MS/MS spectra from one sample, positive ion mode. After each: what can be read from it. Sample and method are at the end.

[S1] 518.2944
87.0438=198(C4H7O2+) 103.0388=903(C4H7O3+) 103.0751=100(C5H11O2+) 129.0909=160(C7H13O2+) 131.0702=473(C6H11O3+)
147.0440=144(C9H7O2+) 147.0651=207(C6H11O4+) 175.0965=161(C8H15O4+) 191.0914=84(C8H15O5+) 231.1378=869(C15H19O2+)
232.1412=154 275.1640=999(C17H23O3+) 276.1674=200 293.1746=240(C17H25O4+) 307.1900=122(C18H27O4+)
319.1901=471 320.1937=123 337.2009=110(C19H29O5+) 351.2163=488(C20H31O5+) 352.2196=119
363.2164=405 364.2195=100 381.2267=147(C21H33O6+) 391.1724=115 437.2531=794(C24H37O7+ (loss of CH7NO3))
438.2565=242 483.2586=767(C25H39O9+ (loss of H2O + NH3)) 484.2621=241
Likely formula C25H40O10 ([M+NH4]+, ion C25H44NO10+). Confidence 0.86. RT 6.1 min.

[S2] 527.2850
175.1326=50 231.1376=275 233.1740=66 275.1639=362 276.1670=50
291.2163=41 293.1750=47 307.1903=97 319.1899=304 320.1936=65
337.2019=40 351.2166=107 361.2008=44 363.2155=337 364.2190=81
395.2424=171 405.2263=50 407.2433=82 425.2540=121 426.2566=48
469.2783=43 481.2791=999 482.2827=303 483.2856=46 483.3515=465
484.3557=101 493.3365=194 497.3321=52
Neutral losses: CH2O2 to 481.2791, C5H8O4 to 395.2424. No formula scored well. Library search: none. RT 6.2 min.

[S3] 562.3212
231.1377=115(C15H19O2+) 235.1175=35 275.1640=184(C17H23O3+) 276.1671=28 293.1746=31
307.1900=53(C18H27O4+) 319.1901=195 320.1935=40 337.2008=35 351.2161=74(C20H31O5+)
352.2195=18 361.2009=23 363.2163=216 364.2196=49 395.2426=132(C22H35O6+)
396.2459=28 405.2268=23 407.2425=70 425.2531=104(C23H37O7+) 426.2567=27
435.1986=58 469.2790=27 481.2793=799(C26H41O8+ (loss of CH7NO3)) 482.2826=238 483.2860=31
527.2846=999(C27H43O10+ (loss of H2O + NH3)) 528.2879=431 529.2891=76
Likely formula C27H44O11 ([M+NH4]+, ion C27H48NO11+). A better scan would help confirm this. Confidence 0.82. RT 6.2 min.

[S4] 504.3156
275.1636=21 307.1900=44 308.1945=10 319.1896=17 337.2004=24
363.2161=19 381.2260=21 393.2267=151(C22H33O6+) 394.2303=58 425.2548=11
439.2322=183 440.2357=80 441.2329=17 445.2754=16 457.2417=15
469.2791=999(C25H41O8+ (loss of H2O + NH3)) 470.2824=131 485.2752=28 486.2912=19 487.2906=123(C25H43O9+ (loss of NH3))
488.2934=20
Likely formula C25H42O9 ([M+NH4]+, ion C25H46NO9+). Confidence 0.85. RT 6.0 min.

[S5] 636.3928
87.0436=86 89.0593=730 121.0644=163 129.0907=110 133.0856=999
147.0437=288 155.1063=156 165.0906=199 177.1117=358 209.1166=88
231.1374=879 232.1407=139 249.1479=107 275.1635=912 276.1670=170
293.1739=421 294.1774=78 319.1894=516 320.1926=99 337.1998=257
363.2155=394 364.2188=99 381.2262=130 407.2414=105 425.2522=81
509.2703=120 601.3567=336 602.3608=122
Neutral losses: H2O + NH3 to 601.3567. Low-mass fragments fit 155.1063 C9H15O2+, 129.0907 C7H13O2+, 89.0593 C4H9O2+, 87.0436 C4H7O2+. No formula scored well. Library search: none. RT 6.2 min.

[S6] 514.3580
131.0700=120(C6H11O3+) 175.1326=26 189.1119=48(C9H17O4+) 233.1742=35 247.1536=73(C12H23O5+)
251.1850=42(C12H27O5+) 265.1647=11 291.2162=24 305.1953=86 306.1992=14
309.2264=40 323.2068=17 344.2214=27 363.2372=33 367.2677=14
369.1899=60 370.1935=14 439.2908=10 448.2687=49 449.2715=13
496.2913=32 497.3318=999(C24H49O10+ (loss of NH3)) 498.3348=370 499.3384=48
Likely formula C24H48O10 ([M+NH4]+, ion C24H52NO10+). Likely class: Organooxygen compounds. A better scan would help confirm this. Confidence 0.89. RT 6.3 min.
Chance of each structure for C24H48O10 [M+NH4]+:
- 0.10 CC(O)COC(C)COC(C)COC(C)COC(C)COC(C)COC(C)COC(C)C(=O)O (in silico)
- 0.08 CC(O)COC(C)COC(C)COC(C)COC(C)COC(C)COC(C)COCCC(=O)O
- 0.04 CC(O)COC(C)COC(C)COC(C)C(=O)OC(C)COC(C)COC(C)COC(C)CO
- 0.78 something else

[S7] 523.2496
199.0941=11 257.0998=19 395.1666=16 447.2350=133 448.2398=10
465.2456=894 466.2485=65 477.2462=19 505.2405=999(C25H38NaO9+ (loss of H2O)) 506.2438=109
523.2510=974(C25H40NaO10+ precursor)
Likely formula C25H40O10 ([M+Na]+, ion C25H40NaO10+). Another ion of the same compound would help confirm this. Confidence 0.80. RT 6.1 min.

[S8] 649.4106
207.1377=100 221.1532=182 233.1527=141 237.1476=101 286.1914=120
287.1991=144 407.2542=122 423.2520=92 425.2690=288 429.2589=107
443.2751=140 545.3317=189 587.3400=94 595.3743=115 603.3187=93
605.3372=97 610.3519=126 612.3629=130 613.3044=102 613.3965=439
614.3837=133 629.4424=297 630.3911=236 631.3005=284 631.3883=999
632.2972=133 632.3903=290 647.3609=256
Best ion formula, uncertain: C40H57O7+. Much of the strong signal is not assigned to this ion. RT 6.0 min.

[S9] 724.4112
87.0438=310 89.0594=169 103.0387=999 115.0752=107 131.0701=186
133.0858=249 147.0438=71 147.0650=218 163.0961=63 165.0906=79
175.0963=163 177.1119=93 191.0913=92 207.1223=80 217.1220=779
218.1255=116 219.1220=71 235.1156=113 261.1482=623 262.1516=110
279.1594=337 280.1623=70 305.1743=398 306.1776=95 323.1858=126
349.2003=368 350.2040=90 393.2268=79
Low-mass fragments fit 131.0701 C6H11O3+, 115.0752 C6H11O2+, 103.0387 C4H7O3+, 89.0594 C4H9O2+, 87.0438 C4H7O2+. No formula scored well. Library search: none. RT 6.1 min.

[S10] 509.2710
243.1196=34(C10H20NaO5+) 381.1878=54(C18H30NaO7+) 447.2709=18(C24H40NaO6+ (loss of CH2O3)) 491.2636=14 509.2713=999(C25H42NaO9+ precursor)
Likely formula C25H42O9 ([M+Na]+, ion C25H42NaO9+). Another ion of the same compound would help confirm this. Confidence 0.73. RT 6.0 min.

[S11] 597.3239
199.0936=10(C8H16NaO4+) 243.1198=19(C10H20NaO5+) 257.1354=5(C11H22NaO5+) 259.1150=6(C10H20NaO6+) 271.1512=12(C12H24NaO5+)
287.1459=10(C12H24NaO6+) 303.1396=6(C12H24NaO7+) 315.1775=9(C14H28NaO6+) 331.1720=37(C14H28NaO7+) 347.1660=13(C14H28NaO8+)
375.1974=9(C16H32NaO8+) 469.2400=28 509.2708=7(C25H42NaO9+ (loss of C4H8O2)) 535.3234=69(C28H48NaO8+ (loss of CH2O3)) 551.3199=9(C28H48NaO9+ (loss of CH2O2))
579.3176=12 580.3192=6 595.3084=7 597.3235=999(C29H50NaO11+ precursor)
Likely formula C29H50O11 ([M+Na]+, ion C29H50NaO11+). Another ion of the same compound would help confirm this. Confidence 0.77. RT 6.1 min.

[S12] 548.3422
89.0594=588(C4H9O2+) 121.0645=233(C8H9O+) 129.0908=150(C7H13O2+) 133.0858=864 147.0438=123(C9H7O2+)
155.1065=163(C9H15O2+) 165.0908=262(C10H13O2+) 177.1119=291(C8H17O4+) 209.1168=184(C12H17O3+) 231.1376=999(C15H19O2+)
232.1410=288 275.1637=982(C17H23O3+) 276.1670=333 293.1743=327(C17H25O4+) 294.1778=127
319.1899=463 320.1932=183 337.2003=235 363.2160=291 364.2192=141
381.2270=108 421.2188=732 422.2248=303 454.2166=137 469.2789=107(C25H41O8+ (loss of C2H9NO2))
513.3052=887(C27H45O9+ (loss of H2O + NH3)) 514.3086=586 515.3109=99
Likely formula C27H46O10 ([M+NH4]+, ion C27H50NO10+). Confidence 0.77. RT 6.0 min.

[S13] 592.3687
89.0594=649(C4H9O2+) 121.0646=175(C8H9O+) 129.0908=114(C7H13O2+) 133.0857=999 134.0890=76
147.0439=236(C9H7O2+) 155.1065=163(C9H15O2+) 165.0908=248(C10H13O2+) 177.1119=323(C8H17O4+) 209.1170=118(C12H17O3+)
231.1376=961(C15H19O2+) 232.1409=179 249.1479=101(C15H21O3+) 275.1637=969(C17H23O3+) 276.1671=211
293.1743=400(C17H25O4+) 294.1778=83 319.1898=528(C19H27O4+) 320.1932=131 337.2003=251
363.2159=412 364.2190=117 381.2265=119 407.2419=88 425.2525=89
465.2452=149 557.3313=583(C29H49O10+ (loss of H2O + NH3)) 558.3347=248
Likely formula C29H50O11 ([M+NH4]+, ion C29H54NO11+). Confidence 0.81. RT 6.1 min.

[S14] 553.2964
199.0934=21(C8H16NaO4+) 215.0889=9(C8H16NaO5+) 227.1252=7(C10H20NaO4+) 243.1194=12(C10H20NaO5+) 271.1514=25(C12H24NaO5+)
287.1462=49(C12H24NaO6+) 303.1412=15(C12H24NaO7+) 331.1715=11(C14H28NaO7+) 425.2143=39 491.2969=60(C26H44NaO7+ (loss of CH2O3))
507.2938=7(C26H44NaO8+ (loss of CH2O2)) 535.2814=18 536.3451=19 553.2975=999(C27H46NaO10+ precursor)
Best ion formula, uncertain: C27H46NaO10+. Another ion of the same compound would help confirm this. Confidence 0.72. RT 6.1 min.

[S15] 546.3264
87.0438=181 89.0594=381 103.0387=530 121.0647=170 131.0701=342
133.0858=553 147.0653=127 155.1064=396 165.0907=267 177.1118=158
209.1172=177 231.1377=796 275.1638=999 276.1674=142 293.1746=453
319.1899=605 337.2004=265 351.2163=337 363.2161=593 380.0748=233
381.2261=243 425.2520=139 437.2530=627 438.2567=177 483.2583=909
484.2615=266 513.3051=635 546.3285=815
Low-mass fragments fit 155.1064 C9H15O2+, 131.0701 C6H11O3+, 121.0647 C8H9O+, 103.0387 C4H7O3+, 89.0594 C4H9O2+, 87.0438 C4H7O2+. No formula scored well. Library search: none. RT 6.2 min.

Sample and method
Source: Ostreopsis
Mass spectrometer: LTQ Orbitrap Elite
Preparation in this study: Culture supernatant extracted by solid phase extraction on PPL at pH 2 or pH 8, eluted with methanol; LC-MS/MS on LTQ Orbitrap Elite, HCD 25 fragmentation in some runs.
Sample: material: culture supernatant; extract: PPL solid phase extraction at pH 8; method: HCD 25 fragmentation
Dataset: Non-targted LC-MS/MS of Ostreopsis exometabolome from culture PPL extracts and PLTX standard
